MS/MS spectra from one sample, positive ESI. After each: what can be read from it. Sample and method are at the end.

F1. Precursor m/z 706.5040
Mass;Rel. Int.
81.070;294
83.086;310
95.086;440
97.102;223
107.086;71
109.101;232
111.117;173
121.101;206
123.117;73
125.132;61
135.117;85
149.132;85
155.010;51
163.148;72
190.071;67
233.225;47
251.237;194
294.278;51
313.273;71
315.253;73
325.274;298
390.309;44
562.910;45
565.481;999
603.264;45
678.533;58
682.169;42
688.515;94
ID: Tentative formulas, best first: C44H68NO6+, score 0.53. Under C44H68NO6+: fragments: 565.481 C42H61+, 325.274 C20H37O3+, 315.253 C18H35O4+, 251.237 C17H31O+, 190.071 C7H12NO5+, 163.148 C12H19+, 149.132 C11H17+, 135.117 C10H15+, 125.132 C9H17+, 123.117 C9H15+, 121.101 C9H13+, 111.117 C8H15+, 109.101 C8H13+, 107.086 C8H11+, 97.102 C7H13+, 95.086 C7H11+, 83.086 C6H11+, 81.070 C6H9+. RT = 6.9 min

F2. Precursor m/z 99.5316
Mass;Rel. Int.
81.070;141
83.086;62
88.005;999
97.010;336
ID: No annotation. RT = 6.9 min

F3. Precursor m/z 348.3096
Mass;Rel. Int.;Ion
81.070;296;C6H9+
83.086;288;C6H11+
85.102;128;C6H13+
95.086;427;C7H11+
97.102;244;C7H13+
109.101;434;C8H13+
111.117;90;C8H15+
123.117;171;C9H15+
125.133;93;C9H17+
137.132;107;C10H17+
151.148;107;C11H19+
257.247;93;C16H33O2+ (loss of C3H9NO2)
313.273;999;C19H37O3+ (loss of H2O + NH3)
ID: Likely the lipid MG 16:0 (C19H38O4, [M+NH4]+). RT = 6.9 min

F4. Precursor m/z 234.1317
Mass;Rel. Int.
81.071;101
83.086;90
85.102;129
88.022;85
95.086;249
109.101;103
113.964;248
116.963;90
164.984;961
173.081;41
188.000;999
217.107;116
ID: Neutral losses: NH3 to 217.107. Small ions: 109.101 C8H13+, 95.086 C7H11+, 83.086 C6H11+, 81.071 C6H9+. RT = 6.9 min

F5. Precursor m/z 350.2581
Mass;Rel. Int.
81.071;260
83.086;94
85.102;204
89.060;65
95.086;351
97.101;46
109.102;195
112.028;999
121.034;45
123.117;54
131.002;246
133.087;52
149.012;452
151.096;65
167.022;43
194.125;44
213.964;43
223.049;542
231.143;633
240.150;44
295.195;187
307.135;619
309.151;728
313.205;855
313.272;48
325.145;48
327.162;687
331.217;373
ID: Small ions: 133.087 C6H13O3+, 123.117 C9H15+, 109.102 C8H13+, 95.086 C7H11+, 89.060 C4H9O2+, 85.102 C6H13+, 83.086 C6H11+, 81.071 C6H9+. RT = 7.0 min

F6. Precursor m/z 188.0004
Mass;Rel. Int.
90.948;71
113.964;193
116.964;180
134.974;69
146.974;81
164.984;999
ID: Reads as inorganic or metal-containing ion. RT = 7.0 min

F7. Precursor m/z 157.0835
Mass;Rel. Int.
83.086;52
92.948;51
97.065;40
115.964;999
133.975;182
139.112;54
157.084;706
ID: No confident match or formula. RT = 7.0 min

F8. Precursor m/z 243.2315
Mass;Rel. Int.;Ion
81.070;267;C6H9+
83.050;166;C5H7O+
83.086;427;C6H11+
85.102;999;C6H13+
87.045;53;C4H7O2+
89.060;868;
93.070;64;C7H9+
95.086;311;C7H11+
97.065;82;C6H9O+
97.101;289;C7H13+
101.060;155;C5H9O2+
103.076;636;C5H11O2+
107.086;77;C8H11+
109.101;167;C8H13+
111.080;64;C7H11O+
111.117;59;C8H15+
117.091;144;C6H13O2+
121.101;200;C9H13+
125.096;137;C8H13O+
135.117;234;
139.112;79;
149.132;85;
153.127;81;
167.142;53;
187.170;155;C11H23O2+ (loss of C4H8)
205.195;190;
223.206;59;
243.231;589;C15H31O2+ (precursor)
ID: A weak lead: FA 15:0, C15H30O2, [M+H]+. RT = 7.0 min

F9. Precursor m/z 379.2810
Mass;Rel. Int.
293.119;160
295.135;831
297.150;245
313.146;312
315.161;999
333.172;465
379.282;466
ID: The ion is C21H40NaO4+. This ion alone may not settle the call. Some main peaks are unassigned, so the spectrum may be mixed. RT = 7.1 min

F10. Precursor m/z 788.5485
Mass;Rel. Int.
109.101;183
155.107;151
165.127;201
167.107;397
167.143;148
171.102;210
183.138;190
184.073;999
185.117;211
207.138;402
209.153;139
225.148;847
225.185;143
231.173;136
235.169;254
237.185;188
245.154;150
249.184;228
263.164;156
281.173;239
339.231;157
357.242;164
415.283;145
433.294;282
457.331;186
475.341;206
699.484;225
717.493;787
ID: Small ions: 171.102 C9H15O3+, 167.143 C11H19O+, 109.101 C8H13+. RT = 7.1 min

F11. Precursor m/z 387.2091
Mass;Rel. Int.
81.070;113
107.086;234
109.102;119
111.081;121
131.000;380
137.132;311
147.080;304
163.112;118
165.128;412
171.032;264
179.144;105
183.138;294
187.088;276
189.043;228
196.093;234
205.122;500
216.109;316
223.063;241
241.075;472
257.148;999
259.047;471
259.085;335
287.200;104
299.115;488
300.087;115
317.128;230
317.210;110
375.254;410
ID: Small ions: 137.132 C10H17+, 111.081 C7H11O+, 109.102 C8H13+, 107.086 C8H11+, 81.070 C6H9+. RT = 7.2 min

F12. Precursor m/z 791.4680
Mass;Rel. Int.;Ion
184.073;258;C9H12O4+•
299.116;535;
317.126;236;
379.179;254;
381.200;88;C26H30K+
391.177;66;C21H27O7+
431.210;139;
449.232;148;C23H38KO6+
507.269;72;
513.297;67;C29H46KO5+
531.312;290;C29H48KO6+
549.325;186;
673.361;88;
755.449;717;C42H68KO9+ (loss of 2 H2O)
773.462;999;C42H70KO10+ (loss of H2O)
791.475;438;C42H72KO11+ (precursor)
ID: Tentative composition C42H72KO11+. This ion alone may not settle the call. RT = 7.2 min

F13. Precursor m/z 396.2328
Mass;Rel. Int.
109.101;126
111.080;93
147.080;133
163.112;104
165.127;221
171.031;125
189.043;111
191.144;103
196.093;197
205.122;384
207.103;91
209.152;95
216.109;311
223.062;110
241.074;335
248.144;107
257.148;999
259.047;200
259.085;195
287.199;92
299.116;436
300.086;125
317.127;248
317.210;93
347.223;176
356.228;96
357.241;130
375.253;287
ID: Small ions: 163.112 C11H15O+, 109.101 C8H13+. RT = 7.2 min

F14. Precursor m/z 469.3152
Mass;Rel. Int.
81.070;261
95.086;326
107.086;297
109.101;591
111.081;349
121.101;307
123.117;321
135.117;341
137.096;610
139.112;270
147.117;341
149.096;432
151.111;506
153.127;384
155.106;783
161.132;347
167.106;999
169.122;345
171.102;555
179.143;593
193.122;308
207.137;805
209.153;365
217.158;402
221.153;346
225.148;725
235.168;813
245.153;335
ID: Small ions: 161.132 C12H17+, 147.117 C11H15+, 135.117 C10H15+, 123.117 C9H15+, 121.101 C9H13+, 111.081 C7H11O+, 109.101 C8H13+, 107.086 C8H11+, 95.086 C7H11+, 81.070 C6H9+. RT = 7.2 min

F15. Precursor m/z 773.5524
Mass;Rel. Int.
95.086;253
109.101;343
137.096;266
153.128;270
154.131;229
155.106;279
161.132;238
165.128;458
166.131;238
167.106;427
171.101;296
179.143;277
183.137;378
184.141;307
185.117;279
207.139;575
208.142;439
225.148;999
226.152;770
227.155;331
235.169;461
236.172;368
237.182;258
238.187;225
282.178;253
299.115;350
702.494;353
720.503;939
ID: Small ions: 165.128 C11H17O+, 161.132 C12H17+, 153.128 C10H17O+, 109.101 C8H13+, 95.086 C7H11+. RT = 7.2 min

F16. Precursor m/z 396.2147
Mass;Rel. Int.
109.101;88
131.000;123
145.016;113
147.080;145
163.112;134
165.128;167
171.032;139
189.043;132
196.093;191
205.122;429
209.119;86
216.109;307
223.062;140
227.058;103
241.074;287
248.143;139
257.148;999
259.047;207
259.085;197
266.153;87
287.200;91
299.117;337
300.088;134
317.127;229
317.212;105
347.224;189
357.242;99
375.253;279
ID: Small ions: 165.128 C11H17O+, 109.101 C8H13+. RT = 7.2 min

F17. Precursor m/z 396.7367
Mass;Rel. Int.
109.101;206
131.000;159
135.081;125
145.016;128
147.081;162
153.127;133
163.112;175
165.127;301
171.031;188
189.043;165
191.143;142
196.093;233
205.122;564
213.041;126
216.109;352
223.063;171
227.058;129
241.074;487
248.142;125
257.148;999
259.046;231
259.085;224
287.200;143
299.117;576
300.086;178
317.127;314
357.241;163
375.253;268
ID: Small ions: 135.081 C9H11O+, 109.101 C8H13+. RT = 7.2 min

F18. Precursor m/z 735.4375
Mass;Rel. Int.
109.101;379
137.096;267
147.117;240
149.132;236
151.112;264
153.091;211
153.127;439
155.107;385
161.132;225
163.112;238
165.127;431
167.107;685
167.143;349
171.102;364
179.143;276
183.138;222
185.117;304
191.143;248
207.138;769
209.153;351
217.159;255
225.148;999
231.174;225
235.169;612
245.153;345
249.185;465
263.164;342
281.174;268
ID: Tentative formulas, best first: C33H67O17+, score 0.55; C44H64O7P+, score 0.19. The first would be C33H66O17 as [M+H]+. Under C33H67O17+: fragment formulas: 281.174 C16H25O4+, 263.164 C16H23O3+, 249.185 C16H25O2+, 245.153 C16H21O2+, 235.169 C15H23O2+, 231.174 C16H23O+, 225.148 C13H21O3+, 217.159 C15H21O+, 209.153 C13H21O2+, 207.138 C13H19O2+, 191.143 C13H19O+, 185.117 C10H17O3+, 183.138 C11H19O2+, 179.143 C12H19O+, 171.102 C9H15O3+, 167.143 C11H19O+, 167.107 C10H15O2+, 165.127 C11H17O+, 163.112 C11H15O+, 161.132 C12H17+, 155.107 C9H15O2+, 153.127 C10H17O+, 153.091 C9H13O2+, 151.112 C10H15O+, 149.132 C11H17+, 147.117 C11H15+, 137.096 C9H13O+, 109.101 C8H13+. RT = 7.3 min

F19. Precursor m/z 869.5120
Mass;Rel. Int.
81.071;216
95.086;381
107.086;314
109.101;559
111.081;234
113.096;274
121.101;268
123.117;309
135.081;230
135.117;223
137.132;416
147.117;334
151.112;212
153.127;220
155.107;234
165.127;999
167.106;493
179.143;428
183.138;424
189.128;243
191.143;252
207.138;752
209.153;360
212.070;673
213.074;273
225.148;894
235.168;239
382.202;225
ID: Small ions: 147.117 C11H15+, 137.132 C10H17+, 135.117 C10H15+, 135.081 C9H11O+, 123.117 C9H15+, 121.101 C9H13+, 113.096 C7H13O+, 111.081 C7H11O+, 109.101 C8H13+, 107.086 C8H11+, 95.086 C7H11+, 81.071 C6H9+. RT = 7.3 min

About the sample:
Organism or sample type: Streptomyces albus
Acquired on: Q Exactive
Preparation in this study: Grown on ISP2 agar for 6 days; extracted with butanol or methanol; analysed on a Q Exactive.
Time: 6 days
Strain: ATCC 21838
Medium: ISP2 agar
Dataset: Streptomyces albus ATCC 21838
Accession: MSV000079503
